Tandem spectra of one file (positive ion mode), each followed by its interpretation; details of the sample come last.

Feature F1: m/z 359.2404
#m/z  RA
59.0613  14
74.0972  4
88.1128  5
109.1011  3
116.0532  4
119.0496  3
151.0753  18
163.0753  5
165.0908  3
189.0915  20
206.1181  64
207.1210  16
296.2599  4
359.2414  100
The ion is C17H36NaO6+. This ion alone may not settle the call. Observed at 0.9 min.

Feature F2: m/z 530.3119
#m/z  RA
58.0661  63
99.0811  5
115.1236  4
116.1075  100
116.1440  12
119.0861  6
Low-mass fragments fit 119.0861 C9H11+, 116.1440 C7H18N+, 116.1075 C6H14NO+, 99.0811 C6H11O+. Observed at 0.9 min.

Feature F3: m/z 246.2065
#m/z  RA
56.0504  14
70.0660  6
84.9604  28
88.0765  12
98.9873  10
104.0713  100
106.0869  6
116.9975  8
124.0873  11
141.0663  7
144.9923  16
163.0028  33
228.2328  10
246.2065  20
Low-mass fragments fit 106.0869 C4H12NO2+, 104.0713 C4H10NO2+, 88.0765 C4H10NO+, 70.0660 C4H8N+. Observed at 1.0 min.

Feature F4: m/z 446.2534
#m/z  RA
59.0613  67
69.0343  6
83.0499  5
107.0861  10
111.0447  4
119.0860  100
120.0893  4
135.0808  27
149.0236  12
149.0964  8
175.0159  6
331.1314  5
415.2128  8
Ion C25H36NO6+, likely [M+NH4]+ of C25H32O6; structure open. A better scan would help confirm this. Observed at 1.0 min.
Structure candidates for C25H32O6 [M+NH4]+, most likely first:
- Cc1ccc(C2OC(C(O)CO)C3OC(c4ccc(C)c(C)c4)OC(C)C3O2)cc1C, p=0.11
- Cc1ccc(C2OC3COC(c4ccc(C(C)C)cc4)OC3C(C(O)CO)O2)cc1C, p=0.07
- Cc1ccc(C2OCC3OC(c4ccc(C(C)C)cc4)OC(C(O)CO)C3O2)cc1C, p=0.04
- none of these, p=0.78
Peak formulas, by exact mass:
- m/z 69.0343 C4H5O+
- m/z 83.0499 C5H7O+
- m/z 107.0861 C8H11+
- m/z 111.0447 C6H7O2+
- m/z 119.0860 C9H11+
- m/z 135.0808 C9H11O+
- m/z 149.0236 C8H5O3+
- m/z 149.0964 C10H13O+
- m/z 415.2128 C24H31O6+

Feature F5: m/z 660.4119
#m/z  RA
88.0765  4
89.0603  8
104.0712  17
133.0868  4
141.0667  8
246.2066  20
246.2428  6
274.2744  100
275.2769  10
Low-mass fragments fit 141.0667 C6H9N2O2+, 104.0712 C4H10NO2+, 89.0603 C4H9O2+. Observed at 1.0 min.

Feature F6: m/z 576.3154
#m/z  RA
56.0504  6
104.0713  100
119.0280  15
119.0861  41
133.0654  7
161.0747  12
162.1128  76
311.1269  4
Low-mass fragments fit 119.0861 C9H11+, 104.0713 C4H10NO2+. Observed at 1.0 min.

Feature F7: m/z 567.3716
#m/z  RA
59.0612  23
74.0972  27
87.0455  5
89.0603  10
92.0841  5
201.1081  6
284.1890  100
Possibly a dimer of the ion at 284.1890. Low-mass fragments fit 89.0603 C4H9O2+, 74.0972 C4H12N+. Observed at 1.0 min.

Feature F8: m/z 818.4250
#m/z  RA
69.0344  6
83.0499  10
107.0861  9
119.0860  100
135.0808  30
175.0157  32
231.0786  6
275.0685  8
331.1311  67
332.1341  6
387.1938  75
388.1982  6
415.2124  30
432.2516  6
Low-mass fragments fit 135.0808 C9H11O+, 119.0860 C9H11+, 107.0861 C8H11+, 83.0499 C5H7O+. Observed at 1.0 min.

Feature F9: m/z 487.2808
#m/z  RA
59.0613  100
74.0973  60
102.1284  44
Low-mass fragments fit 102.1284 C6H16N+, 74.0973 C4H12N+. Observed at 1.0 min.

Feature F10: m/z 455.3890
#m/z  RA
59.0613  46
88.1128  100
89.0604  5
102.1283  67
Low-mass fragments fit 102.1283 C6H16N+, 88.1128 C5H14N+. Observed at 1.0 min.

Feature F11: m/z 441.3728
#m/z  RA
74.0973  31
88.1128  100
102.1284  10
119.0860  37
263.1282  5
Low-mass fragments fit 119.0860 C9H11+, 102.1284 C6H16N+, 88.1128 C5H14N+, 74.0973 C4H12N+. Observed at 1.0 min.

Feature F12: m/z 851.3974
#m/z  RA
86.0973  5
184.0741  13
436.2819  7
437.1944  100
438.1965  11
Best ion formula, uncertain: C48H60NaO12+. Observed at 1.1 min.
Peak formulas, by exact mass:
- m/z 184.0741 C9H12O4+•
- m/z 437.1944 C24H30NaO6+

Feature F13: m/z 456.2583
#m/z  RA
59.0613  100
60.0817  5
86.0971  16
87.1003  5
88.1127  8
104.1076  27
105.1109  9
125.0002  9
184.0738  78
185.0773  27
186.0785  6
Low-mass fragments fit 104.1076 C5H14NO+, 88.1127 C5H14N+, 86.0971 C5H12N+. Observed at 1.1 min.

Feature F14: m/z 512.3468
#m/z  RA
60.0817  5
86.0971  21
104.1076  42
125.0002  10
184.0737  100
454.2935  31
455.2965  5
Low-mass fragments fit 104.1076 C5H14NO+, 86.0971 C5H12N+. Observed at 1.1 min.

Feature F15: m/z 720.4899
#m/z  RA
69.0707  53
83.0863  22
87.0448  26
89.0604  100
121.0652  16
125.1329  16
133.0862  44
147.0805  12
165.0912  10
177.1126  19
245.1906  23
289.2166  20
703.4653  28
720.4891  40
Mass differences fit NH3 to 703.4653. Low-mass fragments fit 133.0862 C6H13O3+, 125.1329 C9H17+, 121.0652 C8H9O+, 89.0604 C4H9O2+, 87.0448 C4H7O2+, 83.0863 C6H11+, 69.0707 C5H9+. Observed at 1.3 min.

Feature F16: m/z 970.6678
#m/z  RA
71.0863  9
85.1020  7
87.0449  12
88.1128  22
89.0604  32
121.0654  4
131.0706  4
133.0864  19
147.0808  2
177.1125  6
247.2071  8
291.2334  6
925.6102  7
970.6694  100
Low-mass fragments fit 147.0808 C10H11O+, 133.0864 C6H13O3+, 131.0706 C6H11O3+, 121.0654 C8H9O+, 89.0604 C4H9O2+, 88.1128 C5H14N+, 87.0449 C4H7O2+, 85.1020 C6H13+, 71.0863 C5H11+. Observed at 1.3 min.

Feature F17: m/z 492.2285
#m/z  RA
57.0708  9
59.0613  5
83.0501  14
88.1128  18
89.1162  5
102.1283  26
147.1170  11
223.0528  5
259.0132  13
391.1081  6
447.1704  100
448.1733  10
Low-mass fragments fit 102.1283 C6H16N+, 88.1128 C5H14N+. Observed at 1.4 min.

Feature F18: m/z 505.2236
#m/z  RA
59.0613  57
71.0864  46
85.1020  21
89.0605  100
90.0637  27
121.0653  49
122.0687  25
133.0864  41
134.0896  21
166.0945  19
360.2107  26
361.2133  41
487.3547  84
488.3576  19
Low-mass fragments fit 133.0864 C6H13O3+, 121.0653 C8H9O+, 89.0605 C4H9O2+, 85.1020 C6H13+, 71.0864 C5H11+. Observed at 1.5 min.

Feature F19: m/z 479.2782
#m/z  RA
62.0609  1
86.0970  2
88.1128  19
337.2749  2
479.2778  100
Best ion formula, uncertain: C25H44KO6+. This ion alone may not settle the call. Observed at 1.5 min.

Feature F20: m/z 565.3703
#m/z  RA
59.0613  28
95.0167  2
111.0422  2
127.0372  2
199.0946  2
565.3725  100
Best ion formula, uncertain: C30H54NaO8+. Observed at 1.6 min.

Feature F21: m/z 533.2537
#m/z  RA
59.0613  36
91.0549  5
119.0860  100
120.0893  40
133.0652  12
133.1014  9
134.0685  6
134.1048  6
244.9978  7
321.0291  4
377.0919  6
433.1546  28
Low-mass fragments fit 133.1014 C10H13+, 133.0652 C9H9O+, 119.0860 C9H11+, 91.0549 C7H7+. Observed at 1.7 min.

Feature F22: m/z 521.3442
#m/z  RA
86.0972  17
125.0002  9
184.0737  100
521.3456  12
Tentatively the lipid LPC 18:2 (C26H50NO7P, [M+H]+). What was isolated is the M+1 isotope of that ion. Observed at 1.7 min.

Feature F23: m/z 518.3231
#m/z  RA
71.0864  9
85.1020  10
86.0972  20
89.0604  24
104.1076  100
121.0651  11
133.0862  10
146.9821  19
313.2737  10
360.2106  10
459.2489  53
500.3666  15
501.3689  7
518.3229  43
Likely the lipid LPC 16:0 (C24H50NO7P, [M+Na]+). Observed at 1.7 min.
Peak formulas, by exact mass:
- m/z 71.0864 C5H11+
- m/z 85.1020 C6H13+
- m/z 86.0972 C5H12N+
- m/z 104.1076 C5H14NO+
- m/z 121.0651 C8H9O+
- m/z 146.9821 C2H5NaO4P+
- m/z 518.3229 C24H50NNaO7P+ precursor

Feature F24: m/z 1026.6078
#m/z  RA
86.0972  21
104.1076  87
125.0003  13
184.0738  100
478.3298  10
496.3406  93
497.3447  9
Low-mass fragments fit 104.1076 C5H14NO+, 86.0972 C5H12N+. Observed at 1.7 min.

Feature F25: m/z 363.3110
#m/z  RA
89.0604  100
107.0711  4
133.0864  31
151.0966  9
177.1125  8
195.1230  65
Tentatively 3,6,9,12-Tetraoxatetracosan-1-ol, CCCCCCCCCCCCOCCOCCOCCOCCO or a related isomer (C20H42O5, [M+H]+). Likely class: Organooxygen compounds. Observed at 1.8 min.
Structure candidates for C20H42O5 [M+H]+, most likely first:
- 3,6,9,12-Tetraoxatetracosan-1-ol, CCCCCCCCCCCCOCCOCCOCCOCCO, p=0.50
- 2-[2-[2-(2-dodecan-2-yloxyethoxy)ethoxy]ethoxy]ethanol, CCCCCCCCCCC(C)OCCOCCOCCOCCO, p=0.08
- none of these, p=0.42
Peak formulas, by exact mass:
- m/z 107.0711 C4H11O3+
- m/z 151.0966 C6H15O4+
- m/z 195.1230 C8H19O5+

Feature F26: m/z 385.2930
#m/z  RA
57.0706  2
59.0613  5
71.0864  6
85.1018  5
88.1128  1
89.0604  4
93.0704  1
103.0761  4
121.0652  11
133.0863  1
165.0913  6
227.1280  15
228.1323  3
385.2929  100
The ion is C20H42NaO5+. Likely class: Organooxygen compounds. This ion alone may not settle the call. Observed at 1.8 min.
Peak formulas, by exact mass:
- m/z 57.0706 C4H9+
- m/z 71.0864 C5H11+
- m/z 85.1018 C6H13+
- m/z 93.0704 C7H9+
- m/z 103.0761 C5H11O2+
- m/z 121.0652 C8H9O+
- m/z 385.2929 C20H42NaO5+ precursor

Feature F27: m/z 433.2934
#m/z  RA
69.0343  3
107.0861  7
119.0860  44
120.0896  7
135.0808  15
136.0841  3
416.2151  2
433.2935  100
Ion C24H42NaO5+, likely [M+Na]+ of C24H42O5; structure open. This ion alone may not settle the call. Observed at 1.8 min.
Peak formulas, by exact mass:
- m/z 69.0343 C4H5O+
- m/z 107.0861 C8H11+
- m/z 119.0860 C9H11+
- m/z 135.0808 C9H11O+
- m/z 433.2935 C24H42NaO5+ precursor

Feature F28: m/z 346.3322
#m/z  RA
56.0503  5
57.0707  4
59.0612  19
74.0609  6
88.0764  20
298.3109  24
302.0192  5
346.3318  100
The ion is C20H44NO3+. Observed at 1.8 min.

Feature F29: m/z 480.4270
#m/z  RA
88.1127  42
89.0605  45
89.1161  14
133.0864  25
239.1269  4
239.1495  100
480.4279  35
Best ion formula, uncertain: C26H58NO6+. Observed at 2.3 min.
Peak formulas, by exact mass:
- m/z 239.1495 C10H23O6+
- m/z 480.4279 C26H58NO6+ precursor

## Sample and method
Source: Homo sapiens
Study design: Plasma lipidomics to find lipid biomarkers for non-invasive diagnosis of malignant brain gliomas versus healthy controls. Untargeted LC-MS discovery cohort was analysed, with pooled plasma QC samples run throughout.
Sample: extract: chloroform/methanol (2:1); material: plasma; method: positive mode (ESI+)
Project: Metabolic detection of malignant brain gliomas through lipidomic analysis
Keywords: Malignant brain gliomas, Lipidomics
MassIVE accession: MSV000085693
